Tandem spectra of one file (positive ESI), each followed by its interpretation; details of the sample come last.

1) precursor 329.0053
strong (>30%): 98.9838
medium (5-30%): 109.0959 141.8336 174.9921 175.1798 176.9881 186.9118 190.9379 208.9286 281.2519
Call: Reads as inorganic or metal-containing ion. It comes off at 155 s.

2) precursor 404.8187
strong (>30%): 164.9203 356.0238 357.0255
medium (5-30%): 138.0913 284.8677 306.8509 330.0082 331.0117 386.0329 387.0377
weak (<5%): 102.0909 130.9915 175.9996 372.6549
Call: Reads as inorganic or metal-containing ion. A better scan would help confirm this. It comes off at 159 s.

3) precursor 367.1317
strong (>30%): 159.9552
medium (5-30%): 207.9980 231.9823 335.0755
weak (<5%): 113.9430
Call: The ion is C17H23N2O5S+. A better scan would help confirm this. Some main peaks are unassigned, so the spectrum may be mixed. It comes off at 163 s.

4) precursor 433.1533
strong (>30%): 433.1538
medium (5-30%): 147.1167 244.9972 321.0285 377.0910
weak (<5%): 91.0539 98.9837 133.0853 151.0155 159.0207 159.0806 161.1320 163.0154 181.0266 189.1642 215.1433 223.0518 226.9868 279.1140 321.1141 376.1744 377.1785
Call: Losses from the precursor: C4H8 to 377.0910. Low-mass fragments fit 161.1320 C12H17+, 147.1167 C11H15+. Tentative formulas, best first: C24H27NaO4P+ 0.15. It comes off at 176 s.

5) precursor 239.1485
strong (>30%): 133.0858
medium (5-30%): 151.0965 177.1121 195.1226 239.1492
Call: Tentatively pentaethylene glycol, OCCOCCOCCOCCOCCO (C10H22O6, [M+H]+). Likely class: Organooxygen compounds. It comes off at 177 s.
Chance of each structure for C10H22O6 [M+H]+: pentaethylene glycol, OCCOCCOCCOCCOCCO, p=0.68; other, p=0.32
Peak assignments: 239.1492 C10H23O6+ (precursor); 195.1226 C8H19O5+ loss of C2H4O; 177.1121 C8H17O4+ loss of C2H6O2; 151.0965 C6H15O4+ loss of C4H8O2; 133.0858 C6H13O3+ loss of C4H10O3

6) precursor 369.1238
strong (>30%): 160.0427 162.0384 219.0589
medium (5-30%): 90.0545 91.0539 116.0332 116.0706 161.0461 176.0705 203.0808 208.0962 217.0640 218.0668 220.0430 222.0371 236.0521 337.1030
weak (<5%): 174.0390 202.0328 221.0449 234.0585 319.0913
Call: Low-mass fragments fit 116.0706 C5H10NO2+, 91.0539 C7H7+, 90.0545 C3H8NO2+. It comes off at 185 s.

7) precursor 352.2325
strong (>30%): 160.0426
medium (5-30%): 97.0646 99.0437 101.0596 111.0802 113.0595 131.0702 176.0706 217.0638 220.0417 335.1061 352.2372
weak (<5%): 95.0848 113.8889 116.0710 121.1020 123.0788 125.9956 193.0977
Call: The ion is C16H34NO7+. A better scan would help confirm this. Some main peaks are unassigned, so the spectrum may be mixed. It comes off at 185 s.

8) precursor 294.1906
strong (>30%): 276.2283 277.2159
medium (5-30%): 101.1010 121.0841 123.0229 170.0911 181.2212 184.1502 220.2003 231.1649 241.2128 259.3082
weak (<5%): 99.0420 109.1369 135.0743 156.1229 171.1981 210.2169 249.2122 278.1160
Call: Best ion formula, uncertain: C13H28NO6+. A better scan would help confirm this. Some main peaks are unassigned, so the spectrum may be mixed. It comes off at 190 s.

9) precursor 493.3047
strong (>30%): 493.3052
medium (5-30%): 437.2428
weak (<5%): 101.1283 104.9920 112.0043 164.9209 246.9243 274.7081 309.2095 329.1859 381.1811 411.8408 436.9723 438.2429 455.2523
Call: Losses from the precursor: C4H8 to 437.2428. Tentative formulas, best first: C30H41N2O4+ 0.21. It comes off at 198 s.

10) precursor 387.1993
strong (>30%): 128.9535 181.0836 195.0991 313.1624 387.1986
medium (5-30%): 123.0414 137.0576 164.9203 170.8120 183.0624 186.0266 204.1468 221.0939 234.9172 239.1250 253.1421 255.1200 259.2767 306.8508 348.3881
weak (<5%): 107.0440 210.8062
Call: Likely formula C17H32O8 ([M+Na]+, ion C17H32NaO8+). A better scan would help confirm this. It comes off at 202 s.
Peak assignments: 387.1986 C17H32NaO8+ (precursor); 313.1624 C14H26NaO6+ loss of C3H6O2; 255.1200 C11H20NaO5+ loss of C6H12O3; 239.1250 C11H20NaO4+ loss of C6H12O4; 195.0991 C9H16NaO3+ loss of C8H16O5; 183.0624 C7H12NaO4+; 181.0836 C8H14NaO3+; 137.0576 C6H10NaO2+; 123.0414 C5H8NaO2+

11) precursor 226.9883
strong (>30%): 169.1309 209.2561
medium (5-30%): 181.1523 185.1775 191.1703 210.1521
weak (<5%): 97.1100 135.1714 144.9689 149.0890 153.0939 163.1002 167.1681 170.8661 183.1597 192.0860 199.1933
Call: Likely salt cluster ion: C4H7O5Na4+. A better scan would help confirm this. It comes off at 204 s.

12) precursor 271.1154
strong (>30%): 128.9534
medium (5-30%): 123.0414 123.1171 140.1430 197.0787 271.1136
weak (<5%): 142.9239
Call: Not annotated. It comes off at 204 s.

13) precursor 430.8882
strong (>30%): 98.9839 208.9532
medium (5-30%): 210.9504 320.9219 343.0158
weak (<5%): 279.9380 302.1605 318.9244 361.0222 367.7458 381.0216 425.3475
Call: Reads as inorganic or metal-containing ion. It comes off at 217 s.

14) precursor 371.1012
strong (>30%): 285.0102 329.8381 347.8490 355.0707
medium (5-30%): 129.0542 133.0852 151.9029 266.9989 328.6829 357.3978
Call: Reads as siloxane background ion. It comes off at 219 s.

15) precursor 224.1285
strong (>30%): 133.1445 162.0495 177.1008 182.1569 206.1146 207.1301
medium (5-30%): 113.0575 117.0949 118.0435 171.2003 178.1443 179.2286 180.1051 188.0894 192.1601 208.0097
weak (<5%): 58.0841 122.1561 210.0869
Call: Best ion formula, uncertain: C12H18NO3+. A better scan would help confirm this. Some main peaks are unassigned, so the spectrum may be mixed. It comes off at 224 s.

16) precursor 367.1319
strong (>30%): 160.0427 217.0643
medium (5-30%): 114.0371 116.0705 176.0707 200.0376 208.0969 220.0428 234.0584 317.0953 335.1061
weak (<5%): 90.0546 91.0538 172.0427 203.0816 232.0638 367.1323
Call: [M+H]+ of C17H22N2O5S, probably COC(=O)C(NC(=O)Cc1ccccc1)C1NC(C(=O)O)C(C)(C)S1. Likely class: Carboxylic acids and derivatives. It comes off at 226 s.
Chance of each structure for C17H22N2O5S [M+H]+: COC(=O)C(NC(=O)Cc1ccccc1)C1NC(C(=O)O)C(C)(C)S1, p=0.72; other, p=0.28
Peak assignments: 367.1323 C17H23N2O5S+ (precursor); 335.1061 C16H19N2O4S+ loss of CH4O; 317.0953 C16H17N2O3S+ loss of CH6O2; 234.0584 C12H12NO2S+ loss of C5H11NO3; 232.0638 C9H14NO4S+ (piece *C(C(=O)OC)C1NC(C(=O)O)C(C)(C)S1); 220.0428 C11H10NO2S+ loss of C6H13NO3; 208.0969 C11H14NO3+ (piece *C(NC(=O)Cc1ccccc1)C(=O)OC); 203.0816 C11H11N2O2+ loss of C6H12O3S; 200.0376 C8H10NO3S+ loss of C9H13NO2; 176.0707 C10H10NO2+ loss of C7H13NO3S; 160.0427 C6H10NO2S+ (piece *C1NC(C(=O)O)C(C)(C)S1); 116.0705 C5H10NO2+; 114.0371 C5H8NS+

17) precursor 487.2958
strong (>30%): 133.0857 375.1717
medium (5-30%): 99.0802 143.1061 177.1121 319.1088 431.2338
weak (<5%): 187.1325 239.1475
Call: Likely formula C29H43O4P ([M+H]+, ion C29H44O4P+). It comes off at 232 s.
Chance of each structure for C29H43O4P [M+H]+: CC(C)(C)c1cc2c(c(C(C)(C)C)c1)OP(=O)(O)Oc1c(cc(C(C)(C)C)cc1C(C)(C)C)C2, p=0.52; other, p=0.48
Peak assignments: 431.2338 C25H36O4P+ loss of C4H8; 375.1717 C21H28O4P+ loss of C8H16; 319.1088 C17H20O4P+ loss of C12H24; 99.0802 C6H11O+

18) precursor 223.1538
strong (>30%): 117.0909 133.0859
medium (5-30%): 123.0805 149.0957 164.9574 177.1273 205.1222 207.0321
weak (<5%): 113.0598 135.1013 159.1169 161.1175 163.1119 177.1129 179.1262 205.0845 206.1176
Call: Tentatively 3,6,9,12-Tetraoxatetradecan-1-ol, CCOCCOCCOCCOCCO (C10H22O5, [M+H]+). Likely class: Organooxygen compounds. It comes off at 236 s.
Chance of each structure for C10H22O5 [M+H]+: 3,6,9,12-Tetraoxatetradecan-1-ol, CCOCCOCCOCCOCCO, p=0.68; other, p=0.32
Peak assignments: 133.0859 C6H13O3+ loss of C4H10O2; 123.0805 C8H11O+ loss of C2H12O4; 117.0909 C6H13O2+ loss of C4H10O3

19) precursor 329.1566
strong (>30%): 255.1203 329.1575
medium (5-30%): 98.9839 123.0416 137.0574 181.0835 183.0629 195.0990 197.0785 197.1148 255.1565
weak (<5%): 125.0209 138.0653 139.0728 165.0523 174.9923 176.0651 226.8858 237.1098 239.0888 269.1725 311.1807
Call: Losses from the precursor: C2H2O3 to 255.1565, C5H8O4 to 197.1148. Tentative formulas, best first: C14H26NaO7+ 0.18. It comes off at 239 s.

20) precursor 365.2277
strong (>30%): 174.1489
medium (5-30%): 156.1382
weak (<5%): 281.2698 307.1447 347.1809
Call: Low-mass fragments fit 174.1489 C9H20NO2+, 156.1382 C9H18NO+. Tentative formulas, best first: C16H33N2O7+ 0.18. It comes off at 250 s.

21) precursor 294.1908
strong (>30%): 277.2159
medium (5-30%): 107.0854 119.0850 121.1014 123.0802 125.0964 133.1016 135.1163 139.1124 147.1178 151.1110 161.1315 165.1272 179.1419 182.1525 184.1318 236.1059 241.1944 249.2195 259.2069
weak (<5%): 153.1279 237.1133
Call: Best ion formula, uncertain: C13H28NO6+. Another ion of the same compound would help confirm this. It comes off at 254 s.

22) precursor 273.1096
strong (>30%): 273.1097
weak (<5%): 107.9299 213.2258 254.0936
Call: The ion is C14H18NaO4+. Another ion of the same compound would help confirm this. It comes off at 257 s.

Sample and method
Sample origin: Homo sapiens
Mass spectrometer: LTQ Orbitrap Velos
Time: 18 hours
Material: Calu-3 2B4 cells
Treatment: MERS-CoV delta4b mutant infection
Method: lipidomics, positive mode
Dataset: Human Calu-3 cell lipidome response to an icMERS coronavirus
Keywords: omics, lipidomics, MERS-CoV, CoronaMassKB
